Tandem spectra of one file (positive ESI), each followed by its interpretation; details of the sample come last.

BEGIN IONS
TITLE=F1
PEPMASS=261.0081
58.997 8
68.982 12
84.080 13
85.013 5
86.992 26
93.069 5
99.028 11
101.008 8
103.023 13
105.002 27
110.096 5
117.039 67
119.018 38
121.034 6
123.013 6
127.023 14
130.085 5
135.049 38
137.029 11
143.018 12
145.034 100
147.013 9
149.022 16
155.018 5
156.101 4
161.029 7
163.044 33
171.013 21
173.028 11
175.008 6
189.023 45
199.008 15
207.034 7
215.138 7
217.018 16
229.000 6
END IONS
Mass differences fit CO2 to 217.018. Retention time: 2.0 min.

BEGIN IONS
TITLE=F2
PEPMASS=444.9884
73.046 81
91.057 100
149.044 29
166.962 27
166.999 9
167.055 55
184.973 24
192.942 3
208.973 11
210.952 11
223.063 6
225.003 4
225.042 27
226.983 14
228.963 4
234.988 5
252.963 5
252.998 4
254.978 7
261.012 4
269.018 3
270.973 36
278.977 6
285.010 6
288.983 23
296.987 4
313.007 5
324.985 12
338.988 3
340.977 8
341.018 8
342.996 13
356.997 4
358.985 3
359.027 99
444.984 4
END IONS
Reads as siloxane background ion. Confidence 0.95. Retention time: 2.0 min.

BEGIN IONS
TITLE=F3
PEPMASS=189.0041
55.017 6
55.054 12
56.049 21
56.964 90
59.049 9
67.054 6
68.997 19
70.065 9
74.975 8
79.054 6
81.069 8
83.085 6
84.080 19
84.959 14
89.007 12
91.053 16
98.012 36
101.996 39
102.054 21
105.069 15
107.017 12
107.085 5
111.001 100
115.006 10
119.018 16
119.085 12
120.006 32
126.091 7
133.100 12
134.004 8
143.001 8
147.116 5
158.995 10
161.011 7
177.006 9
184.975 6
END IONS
By mass alone: 56.049 C3H6N+, 55.017 C3H3O+. Retention time: 2.0 min.

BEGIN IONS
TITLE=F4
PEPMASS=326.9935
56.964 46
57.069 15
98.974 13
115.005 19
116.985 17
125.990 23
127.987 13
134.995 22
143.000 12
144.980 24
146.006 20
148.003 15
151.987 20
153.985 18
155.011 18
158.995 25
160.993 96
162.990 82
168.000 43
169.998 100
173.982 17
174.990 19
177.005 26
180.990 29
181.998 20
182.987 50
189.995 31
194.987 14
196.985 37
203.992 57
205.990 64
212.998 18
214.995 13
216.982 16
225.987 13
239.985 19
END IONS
Reads as metal adduct ion. Confidence 0.51. Retention time: 2.0 min.

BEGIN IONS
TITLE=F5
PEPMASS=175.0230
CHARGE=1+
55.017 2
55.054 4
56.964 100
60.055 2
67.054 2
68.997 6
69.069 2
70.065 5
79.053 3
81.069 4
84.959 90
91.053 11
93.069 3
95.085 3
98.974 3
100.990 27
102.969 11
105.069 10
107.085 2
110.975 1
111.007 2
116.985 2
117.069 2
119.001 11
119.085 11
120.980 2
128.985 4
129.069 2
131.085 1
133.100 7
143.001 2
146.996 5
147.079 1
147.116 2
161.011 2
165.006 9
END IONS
Composition C6H7O6+; not identified further. Another ion of the same compound would help confirm this. Much of the strong signal is not assigned to this ion. Retention time: 2.0 min.

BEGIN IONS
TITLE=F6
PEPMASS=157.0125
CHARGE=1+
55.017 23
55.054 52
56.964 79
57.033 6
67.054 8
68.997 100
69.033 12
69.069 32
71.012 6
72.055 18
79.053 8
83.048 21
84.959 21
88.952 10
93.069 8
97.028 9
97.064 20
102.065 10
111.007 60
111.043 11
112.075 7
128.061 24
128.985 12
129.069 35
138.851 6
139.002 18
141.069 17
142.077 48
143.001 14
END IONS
Likely formula C6H4O5 ([M+H]+, ion C6H5O5+). Much of the strong signal is not assigned to this ion. Retention time: 2.0 min.

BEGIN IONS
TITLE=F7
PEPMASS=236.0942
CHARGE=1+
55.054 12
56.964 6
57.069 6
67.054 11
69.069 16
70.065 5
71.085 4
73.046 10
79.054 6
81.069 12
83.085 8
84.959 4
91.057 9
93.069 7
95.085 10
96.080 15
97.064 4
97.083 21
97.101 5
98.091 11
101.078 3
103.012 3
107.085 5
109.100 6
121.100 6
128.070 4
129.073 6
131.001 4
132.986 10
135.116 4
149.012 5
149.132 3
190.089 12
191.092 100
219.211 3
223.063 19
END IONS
Composition C9H18NO4S+; not identified further. This scan alone may not settle the call. Much of the strong signal is not assigned to this ion. Retention time: 2.1 min.

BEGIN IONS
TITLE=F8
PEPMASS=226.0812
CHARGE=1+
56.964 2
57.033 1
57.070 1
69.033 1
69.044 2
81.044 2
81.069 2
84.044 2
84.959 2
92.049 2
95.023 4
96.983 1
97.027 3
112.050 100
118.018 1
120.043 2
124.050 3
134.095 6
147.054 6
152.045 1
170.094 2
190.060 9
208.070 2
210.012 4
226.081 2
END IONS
Tentatively Ancitabine, N=c1ccn2c(n1)OC1C(O)C(CO)OC12 (C9H11N3O4, [M+H]+). Confidence 0.59. Retention time: 2.1 min.
Structure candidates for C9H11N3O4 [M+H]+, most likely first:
  Ancitabine, N=c1ccn2c(n1)OC1C(O)C(CO)OC12: 0.59
  3'-deoxy-3',4'-didehydro-cytidine, Nc1ccn(C2OC(CO)=CC2O)c(=O)n1: 0.08
  N=c1ccn2c(n1)OCC1C(O)C(O)OC12: 0.08
  N=c1ccn2c(n1)OC1C(CO)C(O)OC12: 0.07
  not listed: 0.18
Peak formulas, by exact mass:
  226.081: C9H12N3O4+ precursor
  190.060: C9H8N3O2+ (loss of 2 H2O)
  147.054: C8H7N2O+ (loss of CH5NO3)
  112.050: C4H6N3O+
  95.023: C4H3N2O+

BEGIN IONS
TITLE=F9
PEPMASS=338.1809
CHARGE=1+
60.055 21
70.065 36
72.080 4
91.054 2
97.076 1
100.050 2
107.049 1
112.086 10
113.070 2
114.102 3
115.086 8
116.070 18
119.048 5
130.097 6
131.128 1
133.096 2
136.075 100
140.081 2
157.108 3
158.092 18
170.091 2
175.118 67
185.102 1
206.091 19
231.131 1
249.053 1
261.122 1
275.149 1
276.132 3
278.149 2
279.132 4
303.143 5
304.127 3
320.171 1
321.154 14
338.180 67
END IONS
[M+H]+ of C15H23N5O4; probably Kyotorphin, N=C(N)NCCCC(NC(=O)C(N)Cc1ccc(O)cc1)C(=O)O or a near isomer. Class: Carboxylic acids and derivatives. Confidence 0.82. Retention time: 2.1 min.
Structure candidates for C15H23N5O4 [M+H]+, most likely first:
  Kyotorphin, N=C(N)NCCCC(NC(=O)C(N)Cc1ccc(O)cc1)C(=O)O: 0.82
  not listed: 0.18
Peak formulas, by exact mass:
  338.180: C15H24N5O4+ precursor
  321.154: C15H21N4O4+ (loss of NH3)
  303.143: C15H19N4O3+ (loss of H2O + NH3)
  206.091: C10H12N3O2+
  175.118: C6H15N4O2+
  158.092: C6H12N3O2+
  136.075: C8H10NO+
  130.097: C5H12N3O+
  119.048: C8H7O+
  116.070: C5H10NO2+
  115.086: C5H11N2O+
  112.086: C5H10N3+
  70.065: C4H8N+

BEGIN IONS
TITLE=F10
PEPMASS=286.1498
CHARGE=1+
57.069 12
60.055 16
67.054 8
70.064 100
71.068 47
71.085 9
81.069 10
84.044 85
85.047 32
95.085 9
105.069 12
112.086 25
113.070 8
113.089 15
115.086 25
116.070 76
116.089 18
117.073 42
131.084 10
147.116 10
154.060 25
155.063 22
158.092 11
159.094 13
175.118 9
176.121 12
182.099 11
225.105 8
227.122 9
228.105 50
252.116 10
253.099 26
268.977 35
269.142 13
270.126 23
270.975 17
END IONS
Tentative composition C11H20N5O4+. Class: Carboxylic acids and derivatives. Confidence 0.70. Retention time: 2.1 min.
Peak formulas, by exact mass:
  175.118: C6H15N4O2+
  158.092: C6H12N3O2+
  154.060: C6H8N3O2+
  116.070: C5H10NO2+
  115.086: C5H11N2O+
  113.070: C5H9N2O+
  112.086: C5H10N3+
  105.069: C8H9+
  95.085: C7H11+
  84.044: C4H6NO+
  81.069: C6H9+
  71.085: C5H11+
  70.064: C4H8N+
  67.054: C5H7+
  57.069: C4H9+

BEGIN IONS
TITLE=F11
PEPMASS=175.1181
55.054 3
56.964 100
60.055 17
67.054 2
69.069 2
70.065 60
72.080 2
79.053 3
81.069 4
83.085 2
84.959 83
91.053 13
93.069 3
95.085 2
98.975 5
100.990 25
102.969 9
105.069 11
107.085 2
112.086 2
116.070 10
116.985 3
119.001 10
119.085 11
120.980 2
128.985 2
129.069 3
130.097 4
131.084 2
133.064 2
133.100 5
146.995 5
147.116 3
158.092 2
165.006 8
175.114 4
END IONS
Tentatively Arginine, NC(N)=NCCCC(N)C(=O)O (C6H14N4O2, [M+H]+). Much of the strong signal is not assigned to this ion. Retention time: 2.1 min.

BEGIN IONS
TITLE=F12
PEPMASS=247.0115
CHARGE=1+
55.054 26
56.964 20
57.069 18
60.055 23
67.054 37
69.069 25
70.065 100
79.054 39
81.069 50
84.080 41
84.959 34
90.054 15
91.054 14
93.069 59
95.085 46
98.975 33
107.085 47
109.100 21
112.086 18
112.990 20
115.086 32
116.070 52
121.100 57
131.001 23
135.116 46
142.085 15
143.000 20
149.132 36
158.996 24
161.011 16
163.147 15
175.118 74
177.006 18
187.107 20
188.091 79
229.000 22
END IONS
Mass differences fit H2O to 229.000, C3H2O3 to 161.011, C6H10O5 to 84.959. By mass alone: 67.054 C5H7+, 55.054 C4H7+. Retention time: 2.1 min.

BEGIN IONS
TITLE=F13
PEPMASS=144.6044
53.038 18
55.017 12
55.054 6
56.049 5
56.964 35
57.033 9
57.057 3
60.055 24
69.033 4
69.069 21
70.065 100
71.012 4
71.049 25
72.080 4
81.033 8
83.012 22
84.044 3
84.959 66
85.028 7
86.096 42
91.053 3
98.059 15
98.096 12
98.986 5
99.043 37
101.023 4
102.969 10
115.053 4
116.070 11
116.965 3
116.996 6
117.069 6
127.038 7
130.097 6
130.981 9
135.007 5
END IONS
Not annotated. Retention time: 2.2 min.

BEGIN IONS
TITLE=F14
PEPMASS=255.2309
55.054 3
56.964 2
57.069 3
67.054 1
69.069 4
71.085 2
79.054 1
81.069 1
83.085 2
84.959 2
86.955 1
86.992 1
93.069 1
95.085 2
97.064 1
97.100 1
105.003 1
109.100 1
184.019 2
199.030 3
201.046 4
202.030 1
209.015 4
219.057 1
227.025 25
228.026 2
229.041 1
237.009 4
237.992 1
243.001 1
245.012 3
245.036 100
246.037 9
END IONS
Tentative composition C16H31O2+. Another ion of the same compound would help confirm this. Much of the strong signal is not assigned to this ion. Retention time: 2.2 min.

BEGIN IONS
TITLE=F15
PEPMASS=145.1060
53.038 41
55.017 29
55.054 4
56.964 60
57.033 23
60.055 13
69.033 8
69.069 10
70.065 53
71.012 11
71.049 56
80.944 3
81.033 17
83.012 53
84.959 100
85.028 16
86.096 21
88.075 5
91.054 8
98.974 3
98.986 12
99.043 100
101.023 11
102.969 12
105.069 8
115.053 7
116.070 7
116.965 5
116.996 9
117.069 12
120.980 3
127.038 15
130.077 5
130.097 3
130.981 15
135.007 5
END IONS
By mass alone: 88.075 C4H10NO+, 70.065 C4H8N+. Commonly read as 70.065 (proline immonium), though other structures fit. Retention time: 2.2 min.

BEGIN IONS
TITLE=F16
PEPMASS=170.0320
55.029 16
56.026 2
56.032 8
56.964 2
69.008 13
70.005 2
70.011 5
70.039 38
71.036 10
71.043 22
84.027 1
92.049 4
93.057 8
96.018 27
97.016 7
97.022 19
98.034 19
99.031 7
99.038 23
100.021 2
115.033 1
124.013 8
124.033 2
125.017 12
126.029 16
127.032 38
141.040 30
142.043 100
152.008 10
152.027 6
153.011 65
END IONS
By mass alone: 98.034 C3H4N3O+, 96.018 C3H2N3O+, 70.039 C2H4N3+, 69.008 C2HN2O+, 55.029 C2H3N2+. Retention time: 2.2 min.

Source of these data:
Organism or sample type: Homo sapiens
MS platform: Orbitrap Fusion Lumos
Group: suite 3 material B
Material: plasma (NIST RM 8231 suite)
Extract: cold ethanol protein precipitation
Method: C18 HSS T3, positive mode
Study: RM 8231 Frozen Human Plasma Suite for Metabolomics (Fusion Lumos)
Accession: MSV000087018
